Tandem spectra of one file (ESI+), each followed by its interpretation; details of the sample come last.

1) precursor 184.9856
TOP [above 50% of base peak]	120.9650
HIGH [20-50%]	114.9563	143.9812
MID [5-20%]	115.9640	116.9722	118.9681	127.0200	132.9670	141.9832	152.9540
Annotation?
Reads as inorganic or metal-containing ion. Eluted at 614 s.

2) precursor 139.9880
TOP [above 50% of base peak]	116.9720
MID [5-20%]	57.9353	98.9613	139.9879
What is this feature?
Reads as inorganic or metal-containing ion. Eluted at 615 s.

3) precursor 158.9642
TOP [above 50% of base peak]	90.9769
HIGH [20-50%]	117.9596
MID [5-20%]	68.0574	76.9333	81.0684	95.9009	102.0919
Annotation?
Reads as inorganic or metal-containing ion. Eluted at 616 s.

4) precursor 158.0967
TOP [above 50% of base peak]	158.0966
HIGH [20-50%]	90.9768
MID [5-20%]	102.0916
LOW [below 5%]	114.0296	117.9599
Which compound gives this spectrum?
Reads as inorganic or metal-containing ion. A better scan would help confirm this. Eluted at 616 s.

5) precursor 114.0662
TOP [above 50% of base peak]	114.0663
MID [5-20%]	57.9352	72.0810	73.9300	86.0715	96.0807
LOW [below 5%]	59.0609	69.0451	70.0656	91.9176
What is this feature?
Ion C4H8N3O+, likely [M+H]+ of C4H7N3O; structure open. Eluted at 618 s.

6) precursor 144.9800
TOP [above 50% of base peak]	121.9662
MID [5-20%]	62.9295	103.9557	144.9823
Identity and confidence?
Reads as inorganic or metal-containing ion. A better scan would help confirm this. Eluted at 620 s.

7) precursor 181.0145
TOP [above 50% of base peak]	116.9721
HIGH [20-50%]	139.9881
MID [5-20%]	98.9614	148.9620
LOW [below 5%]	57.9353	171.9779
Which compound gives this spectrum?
Reads as inorganic or metal-containing ion. Eluted at 622 s.

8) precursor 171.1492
TOP [above 50% of base peak]	72.0447 [C3H6NO+ loss of C6H13N]	89.0711 [C3H9N2O+ loss of C6H10]	171.1496 [C9H19N2O+ precursor]
HIGH [20-50%]	116.9721
MID [5-20%]	74.9504	74.9549	83.0858 [C6H11+ loss of C3H8N2O]
Which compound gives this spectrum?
Tentatively 3-Cyclohexyl-1,1-dimethylurea, CN(C)C(=O)NC1CCCCC1 (C9H18N2O, [M+H]+). Eluted at 631 s.
Ranked candidates for C9H18N2O [M+H]+: 3-Cyclohexyl-1,1-dimethylurea, CN(C)C(=O)NC1CCCCC1: 0.57; none of these: 0.43

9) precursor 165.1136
TOP [above 50% of base peak]	83.0606 [C4H7N2+ loss of C4H6N2]	115.9642	124.0872 [C6H10N3+ loss of C2H3N]	148.0871 [C8H10N3+ loss of NH3]	165.1137 [C8H13N4+ precursor]
HIGH [20-50%]	107.0606 [C6H7N2+ loss of C2H6N2]	116.9721	125.0825 [C5H9N4+ loss of C3H4]
MID [5-20%]	133.9748
LOW [below 5%]	59.0608 [C2H7N2+]
Which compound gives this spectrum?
Ion formula probably C8H13N4+. Eluted at 634 s.

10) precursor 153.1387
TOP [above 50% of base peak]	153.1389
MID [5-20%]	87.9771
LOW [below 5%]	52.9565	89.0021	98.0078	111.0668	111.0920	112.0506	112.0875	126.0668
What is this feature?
Ion formula probably C9H17N2+. A better scan would help confirm this. Eluted at 636 s.

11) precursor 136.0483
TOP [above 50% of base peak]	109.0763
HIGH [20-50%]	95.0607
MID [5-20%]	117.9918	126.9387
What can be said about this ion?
Ion formula C4H7N3NaO+; adduct and structure open. This ion alone may not settle the call. Eluted at 637 s.

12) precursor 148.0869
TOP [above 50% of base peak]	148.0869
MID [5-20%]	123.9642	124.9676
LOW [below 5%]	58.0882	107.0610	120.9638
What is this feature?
Ion formula C8H10N3+; adduct and structure open. A better scan would help confirm this. Eluted at 639 s.

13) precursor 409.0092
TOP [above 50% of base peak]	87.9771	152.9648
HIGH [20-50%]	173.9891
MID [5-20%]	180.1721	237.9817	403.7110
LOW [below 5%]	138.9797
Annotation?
Reads as inorganic or metal-containing ion. Eluted at 640 s.

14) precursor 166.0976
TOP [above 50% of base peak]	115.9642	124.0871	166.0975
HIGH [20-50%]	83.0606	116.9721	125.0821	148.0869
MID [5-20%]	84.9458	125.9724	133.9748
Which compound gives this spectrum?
Ion C8H12N3O+, likely [M+H]+ of C8H11N3O; structure open. Eluted at 642 s.

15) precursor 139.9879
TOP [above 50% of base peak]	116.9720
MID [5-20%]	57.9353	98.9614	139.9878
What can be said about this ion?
Reads as inorganic or metal-containing ion. Eluted at 645 s.

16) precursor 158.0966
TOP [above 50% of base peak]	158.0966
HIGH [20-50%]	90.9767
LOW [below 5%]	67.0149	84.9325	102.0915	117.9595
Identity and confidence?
Reads as inorganic or metal-containing ion. A better scan would help confirm this. Eluted at 646 s.

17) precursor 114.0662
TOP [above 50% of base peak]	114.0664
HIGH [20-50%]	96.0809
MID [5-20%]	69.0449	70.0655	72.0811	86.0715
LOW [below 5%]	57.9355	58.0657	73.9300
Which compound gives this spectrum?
Ion C4H8N3O+, likely [M+H]+ of C4H7N3O; structure open. Eluted at 649 s.

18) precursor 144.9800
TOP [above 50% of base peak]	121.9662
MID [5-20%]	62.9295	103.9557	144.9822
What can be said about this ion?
Reads as inorganic or metal-containing ion. A better scan would help confirm this. Eluted at 650 s.

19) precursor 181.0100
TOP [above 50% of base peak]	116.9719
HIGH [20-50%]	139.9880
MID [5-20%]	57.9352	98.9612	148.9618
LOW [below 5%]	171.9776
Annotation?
Reads as inorganic or metal-containing ion. Eluted at 652 s.

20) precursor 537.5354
TOP [above 50% of base peak]	282.2787 [C18H36NO+]
HIGH [20-50%]	281.2946 [C18H37N2+]	299.3059 [C18H39N2O+]
MID [5-20%]	283.2826	365.0282	393.9763
LOW [below 5%]	53.0231	64.9813	86.1220	209.0572
What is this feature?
[M+H]+ of C34H68N2O2; a weak lead is N-[2-(hexadecanoylamino)ethyl]hexadecanamide, CCCCCCCCCCCCCCCC(=O)NCCNC(=O)CCCCCCCCCCCCCCC or something close to it. Class: Fatty Acyls. Eluted at 657 s.
Ranked candidates for C34H68N2O2 [M+H]+: N-[2-(hexadecanoylamino)ethyl]hexadecanamide, CCCCCCCCCCCCCCCC(=O)NCCNC(=O)CCCCCCCCCCCCCCC: 0.67; none of these: 0.33

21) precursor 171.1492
TOP [above 50% of base peak]	72.0447 [C3H6NO+ loss of C6H13N]	89.0711 [C3H9N2O+ loss of C6H10]	171.1493 [C9H19N2O+ precursor]
MID [5-20%]	83.0857 [C6H11+ loss of C3H8N2O]	87.9775	100.1121 [C6H14N+ loss of C3H5NO]	116.9719
Annotation?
Ion C9H19N2O+, likely [M+H]+ of C9H18N2O; structure open. Eluted at 661 s.
Ranked candidates for C9H18N2O [M+H]+: 3-Cyclohexyl-1,1-dimethylurea, CN(C)C(=O)NC1CCCCC1: 0.19; none of these: 0.81

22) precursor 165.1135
TOP [above 50% of base peak]	83.0605 [C4H7N2+ loss of C4H6N2]	115.9641	124.0870 [C6H10N3+ loss of C2H3N]	148.0869 [C8H10N3+ loss of NH3]	165.1138 [C8H13N4+ precursor]
HIGH [20-50%]	116.9721	125.0822 [C5H9N4+ loss of C3H4]
MID [5-20%]	107.0606 [C6H7N2+ loss of C2H6N2]	123.0924 [C7H11N2+ loss of CH2N2]	125.0718
Identity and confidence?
Ion formula C8H13N4+; adduct and structure open. Eluted at 664 s.

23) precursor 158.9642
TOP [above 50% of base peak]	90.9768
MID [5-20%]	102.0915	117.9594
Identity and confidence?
Reads as inorganic or metal-containing ion. Eluted at 669 s.

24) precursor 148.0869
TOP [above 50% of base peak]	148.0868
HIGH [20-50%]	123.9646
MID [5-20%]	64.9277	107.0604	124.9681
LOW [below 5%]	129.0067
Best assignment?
Ion formula C8H10N3+; adduct and structure open. A better scan would help confirm this. Eluted at 670 s.

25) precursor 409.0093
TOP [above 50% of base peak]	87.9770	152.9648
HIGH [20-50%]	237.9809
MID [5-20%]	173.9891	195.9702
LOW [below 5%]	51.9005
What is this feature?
Reads as inorganic or metal-containing ion. Eluted at 671 s.

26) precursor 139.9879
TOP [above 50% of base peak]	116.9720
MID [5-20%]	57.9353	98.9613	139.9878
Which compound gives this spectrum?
Reads as inorganic or metal-containing ion. Eluted at 675 s.

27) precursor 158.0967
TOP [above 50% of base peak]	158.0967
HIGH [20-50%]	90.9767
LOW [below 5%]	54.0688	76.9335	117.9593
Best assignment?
Reads as inorganic or metal-containing ion. A better scan would help confirm this. Eluted at 678 s.

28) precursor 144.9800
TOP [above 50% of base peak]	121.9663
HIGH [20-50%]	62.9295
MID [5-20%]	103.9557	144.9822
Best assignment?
Reads as inorganic or metal-containing ion. A better scan would help confirm this. Eluted at 680 s.

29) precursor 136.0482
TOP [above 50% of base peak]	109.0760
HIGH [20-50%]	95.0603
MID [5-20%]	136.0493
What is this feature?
Ion formula C4H7N3NaO+; adduct and structure open. This ion alone may not settle the call. Eluted at 682 s.

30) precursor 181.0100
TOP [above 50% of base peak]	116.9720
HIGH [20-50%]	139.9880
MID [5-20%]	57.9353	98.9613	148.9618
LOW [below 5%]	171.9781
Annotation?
Reads as inorganic or metal-containing ion. Eluted at 682 s.

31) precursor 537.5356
TOP [above 50% of base peak]	282.2789 [C18H36NO+]
HIGH [20-50%]	281.2954 [C18H37N2+]
MID [5-20%]	283.2826	299.3056 [C18H39N2O+]
Best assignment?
[M+H]+ of C34H68N2O2; a weak lead is N-[2-(hexadecanoylamino)ethyl]hexadecanamide, CCCCCCCCCCCCCCCC(=O)NCCNC(=O)CCCCCCCCCCCCCCC or something close to it. Class: Fatty Acyls. Eluted at 687 s.
Ranked candidates for C34H68N2O2 [M+H]+: N-[2-(hexadecanoylamino)ethyl]hexadecanamide, CCCCCCCCCCCCCCCC(=O)NCCNC(=O)CCCCCCCCCCCCCCC: 0.68; none of these: 0.32

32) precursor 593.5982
TOP [above 50% of base peak]	310.3097 [C20H40NO+]
HIGH [20-50%]	309.3268 [C20H41N2+]
MID [5-20%]	311.3138	327.3376 [C20H43N2O+]
LOW [below 5%]	153.9948	183.8412	191.2317	368.8010
Annotation?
[M+H]+ of C38H76N2O2; probably CCCCCCCCCCCCCCCCCC(=O)NCCNC(=O)CCCCCCCCCCCCCCCCC or a near isomer. Class: Fatty Acyls. Eluted at 688 s.
Ranked candidates for C38H76N2O2 [M+H]+: CCCCCCCCCCCCCCCCCC(=O)NCCNC(=O)CCCCCCCCCCCCCCCCC: 0.75; none of these: 0.25

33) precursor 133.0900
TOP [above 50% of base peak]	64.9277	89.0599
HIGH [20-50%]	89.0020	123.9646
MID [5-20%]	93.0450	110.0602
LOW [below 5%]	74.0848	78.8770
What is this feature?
No confident match or formula. Eluted at 702 s.

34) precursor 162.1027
TOP [above 50% of base peak]	162.1025 [C9H12N3+ precursor]
MID [5-20%]	122.0710 [C6H8N3+ loss of C3H4]
LOW [below 5%]	55.8929	65.0973	94.9107	114.0790	121.0760 [C7H9N2+ loss of C2H3N]	122.0840 [C7H10N2+•]	140.0816
Identity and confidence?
Ion formula C9H12N3+; adduct and structure open. A better scan would help confirm this. Eluted at 702 s.

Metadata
Sample origin: Mus musculus
Instrument: Q Exactive
Preparation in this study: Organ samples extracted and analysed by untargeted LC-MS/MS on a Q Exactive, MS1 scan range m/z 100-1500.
Sample: sex: female; material: liver
Title: ABX 3D Mouse Plates 22-28
Accession: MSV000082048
